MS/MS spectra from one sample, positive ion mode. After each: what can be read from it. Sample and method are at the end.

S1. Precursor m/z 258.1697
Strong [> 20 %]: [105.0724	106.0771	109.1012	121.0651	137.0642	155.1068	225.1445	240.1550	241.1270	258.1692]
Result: Ion formula probably C13H24NO4+. This scan alone may not settle the call. Some main peaks are unassigned, so the spectrum may be mixed. It comes off at 209 s.

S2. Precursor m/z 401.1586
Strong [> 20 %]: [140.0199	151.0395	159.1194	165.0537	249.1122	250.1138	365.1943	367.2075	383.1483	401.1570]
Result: Ion formula probably C22H25O7+. Some main peaks are unassigned, so the spectrum may be mixed. It comes off at 210 s.

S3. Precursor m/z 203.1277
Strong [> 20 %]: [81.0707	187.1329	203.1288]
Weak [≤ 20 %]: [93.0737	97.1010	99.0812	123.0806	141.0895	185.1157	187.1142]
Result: C10H19O4+; most likely C10H18O4 as [M+H]+. No structure assigned. It comes off at 212 s.
Fragment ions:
- 81.0707 C6H9+ (C4H10O4 lost)
- 97.1010 C7H13+ (C3H6O4 lost)
- 99.0812 C6H11O+ (C4H8O3 lost)
- 123.0806 C8H11O+ (C2H8O3 lost)
- 141.0895 C8H13O2+ (C2H6O2 lost)
- 185.1157 C10H17O3+ (H2O lost)
- 203.1288 C10H19O4+ (precursor)

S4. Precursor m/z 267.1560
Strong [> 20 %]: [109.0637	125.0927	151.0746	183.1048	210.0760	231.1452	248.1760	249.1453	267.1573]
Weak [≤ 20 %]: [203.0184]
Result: Ion formula probably C15H23O4+. This scan alone may not settle the call. Some main peaks are unassigned, so the spectrum may be mixed. It comes off at 212 s.

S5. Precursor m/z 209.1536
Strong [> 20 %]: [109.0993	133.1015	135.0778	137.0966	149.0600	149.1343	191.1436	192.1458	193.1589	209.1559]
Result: Composition C13H21O2+; not identified further. This scan alone may not settle the call. It comes off at 215 s.

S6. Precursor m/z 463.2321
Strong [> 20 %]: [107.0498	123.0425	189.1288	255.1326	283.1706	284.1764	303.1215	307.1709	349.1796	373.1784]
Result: [M+H]+ of C25H34O8; a weak lead is OCC1OC(OC(CCCCc2ccc(O)cc2)CCc2ccc(O)cc2)C(O)C(O)C1O or something close to it. It comes off at 218 s.
Ranked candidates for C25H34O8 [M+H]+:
- 13% OCC1OC(OC(CCCCc2ccc(O)cc2)CCc2ccc(O)cc2)C(O)C(O)C1O
- 7% OCC1OC(Oc2ccc(CCCCC(O)CCc3ccc(O)cc3)cc2)C(O)C(O)C1O
- 80% other
Fragment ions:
- 107.0498 C7H7O+
- 123.0425 C7H7O2+
- 189.1288 C13H17O+
- 283.1706 C19H23O2+ (C6H12O6 lost)
- 303.1215 C17H19O5+ (C8H16O3 lost)
- 349.1796 C23H25O3+ (C2H10O5 lost)
- 373.1784 C25H25O3+ (H10O5 lost)

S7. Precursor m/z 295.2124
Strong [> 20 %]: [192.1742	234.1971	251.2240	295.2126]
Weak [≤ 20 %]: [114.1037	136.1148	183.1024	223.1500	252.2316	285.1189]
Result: Mass differences fit CO2 to 251.2240. It comes off at 219 s.

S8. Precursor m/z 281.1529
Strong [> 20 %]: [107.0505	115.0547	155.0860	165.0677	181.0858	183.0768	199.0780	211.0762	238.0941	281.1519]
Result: Ion formula probably C19H21O2+. Some main peaks are unassigned, so the spectrum may be mixed. It comes off at 219 s.

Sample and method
MS platform: maXis
Method: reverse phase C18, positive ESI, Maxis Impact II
Run type: blank
Study: Lululemon clothes study
